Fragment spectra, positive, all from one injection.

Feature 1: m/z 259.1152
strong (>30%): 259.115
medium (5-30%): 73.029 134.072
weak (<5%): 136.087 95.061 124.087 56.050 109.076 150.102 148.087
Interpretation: By mass alone: 148.087 C8H10N3+, 136.087 C7H10N3+, 134.072 C7H8N3+, 124.087 C6H10N3+, 109.076 C6H9N2+, 95.061 C5H7N2+, 73.029 C3H5O2+, 56.050 C3H6N+. Candidate ion formulas, none certain: C8H15N6O4+, score 0.13. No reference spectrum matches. Eluted at 11.9 min.

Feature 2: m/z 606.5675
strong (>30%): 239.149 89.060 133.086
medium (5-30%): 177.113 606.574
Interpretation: Best ion formula, uncertain: C35H76NO6+. Eluted at 10.9 min.
Chance of each structure for C35H72O6 [M+NH4]+: CCCCCCCCCCCCCCCCCCCCCCCCCOCCOCCOCCOCCOCCO (in silico), p=0.17; something else, p=0.83
Peaks: 606.574 C35H76NO6+ (precursor); 239.149 C10H23O6+

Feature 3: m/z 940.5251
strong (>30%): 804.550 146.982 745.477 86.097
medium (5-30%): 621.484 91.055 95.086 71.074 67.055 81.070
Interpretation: By mass alone: 95.086 C7H11+, 91.055 C7H7+, 86.097 C5H12N+, 81.070 C6H9+, 67.055 C5H7+. No formula scored well. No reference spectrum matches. Eluted at 12.1 min.

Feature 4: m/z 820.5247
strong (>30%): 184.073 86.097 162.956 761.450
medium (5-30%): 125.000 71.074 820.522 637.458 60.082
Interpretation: By mass alone: 86.097 C5H12N+, 60.082 C3H10N+. No formula scored well. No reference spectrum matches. Eluted at 12.1 min.

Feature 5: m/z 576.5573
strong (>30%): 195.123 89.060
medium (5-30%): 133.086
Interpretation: C34H74NO5+; most likely C34H70O5 as [M+NH4]+. No structure assigned. Eluted at 11.3 min.
Chance of each structure for C34H70O5 [M+NH4]+: CCCCCCCCCCCCCCCCCCCCCCCCCCOCCOCCOCCOCCO (in silico), p=0.17; CCCCCCCCCCCCCOCCOCCOCCOCCOCCCCCCCCCCCCC, p=0.07; something else, p=0.76
Peaks: 195.123 C8H19O5+

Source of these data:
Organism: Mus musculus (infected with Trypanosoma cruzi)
Instrument: Q Exactive
Material: blood plasma
Health: acute Chagas disease
Extract: methanol (100%)
Method: polar C18, positive mode, Q Exactive
Latitude and longitude as deposited: 35.19 N, 97.44 W
Treatment: vehicle
Title: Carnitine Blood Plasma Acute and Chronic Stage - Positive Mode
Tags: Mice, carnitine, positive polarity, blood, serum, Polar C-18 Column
